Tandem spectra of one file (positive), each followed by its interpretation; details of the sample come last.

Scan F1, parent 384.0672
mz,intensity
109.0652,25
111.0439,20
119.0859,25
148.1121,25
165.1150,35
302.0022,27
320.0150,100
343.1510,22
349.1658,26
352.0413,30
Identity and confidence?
Fragments with one fitting formula: 148.1121 C10H14N+, 119.0859 C9H11+, 109.0652 C7H9O+. Elutes at 7.8 min.

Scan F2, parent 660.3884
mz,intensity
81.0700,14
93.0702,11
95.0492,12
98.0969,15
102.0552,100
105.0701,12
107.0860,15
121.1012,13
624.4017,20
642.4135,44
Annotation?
Fragments with one fitting formula: 121.1012 C9H13+, 107.0860 C8H11+, 105.0701 C8H9+, 102.0552 C4H8NO2+, 98.0969 C6H12N+, 93.0702 C7H9+, 81.0700 C6H9+. Elutes at 7.7 min.

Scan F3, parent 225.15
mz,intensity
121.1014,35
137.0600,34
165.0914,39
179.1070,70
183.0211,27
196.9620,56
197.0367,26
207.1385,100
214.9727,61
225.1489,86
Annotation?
Fragments with one fitting formula: 121.1014 C9H13+. Elutes at 8.0 min.

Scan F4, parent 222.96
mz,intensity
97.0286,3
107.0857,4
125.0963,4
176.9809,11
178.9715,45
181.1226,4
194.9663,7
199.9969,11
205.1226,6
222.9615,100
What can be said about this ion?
Likely inorganic or metal-containing ion. This scan alone may not settle the call. Estimated probability 0.78. Elutes at 7.8 min.

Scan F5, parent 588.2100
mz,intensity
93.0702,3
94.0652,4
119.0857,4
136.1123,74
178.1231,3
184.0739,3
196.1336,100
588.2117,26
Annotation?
Fragments with one fitting formula: 136.1123 C9H14N+. Elutes at 7.8 min.

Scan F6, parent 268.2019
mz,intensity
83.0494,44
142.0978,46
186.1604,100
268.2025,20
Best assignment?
Fragments with one fitting formula: 83.0494 C5H7O+. Elutes at 7.9 min.

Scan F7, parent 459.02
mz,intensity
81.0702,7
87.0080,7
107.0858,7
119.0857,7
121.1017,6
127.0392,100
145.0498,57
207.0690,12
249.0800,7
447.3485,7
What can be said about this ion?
Fragments with one fitting formula: 121.1017 C9H13+, 119.0857 C9H11+, 107.0858 C8H11+, 87.0080 C3H3O3+, 81.0702 C6H9+. Elutes at 7.7 min.

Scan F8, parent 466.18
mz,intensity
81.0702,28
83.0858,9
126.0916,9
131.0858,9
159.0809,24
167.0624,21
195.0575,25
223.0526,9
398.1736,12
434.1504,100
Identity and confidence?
Fragments with one fitting formula: 131.0858 C10H11+, 83.0858 C6H11+, 81.0702 C6H9+. Elutes at 7.6 min.

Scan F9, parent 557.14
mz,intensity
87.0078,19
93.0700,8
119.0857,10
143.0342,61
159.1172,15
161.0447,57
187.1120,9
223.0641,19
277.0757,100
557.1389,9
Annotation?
Fragments with one fitting formula: 159.1172 C12H15+, 119.0857 C9H11+, 93.0700 C7H9+, 87.0078 C3H3O3+. Elutes at 7.8 min.

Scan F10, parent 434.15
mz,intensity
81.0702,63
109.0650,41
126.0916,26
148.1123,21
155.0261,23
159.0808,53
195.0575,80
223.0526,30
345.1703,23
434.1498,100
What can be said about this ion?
Fragments with one fitting formula: 148.1123 C10H14N+, 81.0702 C6H9+. Elutes at 7.6 min.

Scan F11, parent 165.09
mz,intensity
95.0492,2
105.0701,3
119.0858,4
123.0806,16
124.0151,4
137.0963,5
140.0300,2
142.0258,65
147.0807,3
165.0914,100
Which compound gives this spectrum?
Fragments with one fitting formula: 119.0858 C9H11+. Elutes at 8.0 min.

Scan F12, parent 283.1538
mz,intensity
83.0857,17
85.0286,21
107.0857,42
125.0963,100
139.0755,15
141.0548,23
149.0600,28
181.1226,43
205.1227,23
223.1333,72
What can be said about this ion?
Fragments with one fitting formula: 107.0857 C8H11+, 85.0286 C4H5O2+, 83.0857 C6H11+. Elutes at 7.9 min.

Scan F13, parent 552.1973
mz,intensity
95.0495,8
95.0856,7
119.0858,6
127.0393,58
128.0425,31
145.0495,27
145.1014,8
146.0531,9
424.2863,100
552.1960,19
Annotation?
Fragments with one fitting formula: 145.1014 C11H13+, 119.0858 C9H11+, 95.0856 C7H11+, 95.0495 C6H7O+. Elutes at 7.7 min.

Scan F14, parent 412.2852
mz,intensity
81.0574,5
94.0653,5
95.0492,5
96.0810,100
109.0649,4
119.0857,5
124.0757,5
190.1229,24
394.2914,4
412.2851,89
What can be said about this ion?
Fragments with one fitting formula: 96.0810 C6H10N+, 94.0653 C6H8N+. Elutes at 7.6 min.

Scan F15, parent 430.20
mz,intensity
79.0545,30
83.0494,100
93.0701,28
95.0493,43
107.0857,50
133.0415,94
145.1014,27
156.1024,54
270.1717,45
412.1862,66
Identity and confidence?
Fragments with one fitting formula: 156.1024 C8H14NO2+, 145.1014 C11H13+, 107.0857 C8H11+, 93.0701 C7H9+, 83.0494 C5H7O+, 79.0545 C6H7+. Elutes at 8.0 min.

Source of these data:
Source given for the study: Pseudonitzschia
MS platform: Q-Exactive
Preparation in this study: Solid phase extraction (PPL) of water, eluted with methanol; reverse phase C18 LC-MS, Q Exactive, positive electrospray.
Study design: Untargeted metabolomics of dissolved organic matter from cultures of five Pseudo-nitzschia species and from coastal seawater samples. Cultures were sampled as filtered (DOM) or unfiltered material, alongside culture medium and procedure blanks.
Run details: extract: unfiltered; material: coastal seawater dissolved organic matter; setting: coastal seawater site
Data set: Pseudonitzschia Metabolomes
Tags: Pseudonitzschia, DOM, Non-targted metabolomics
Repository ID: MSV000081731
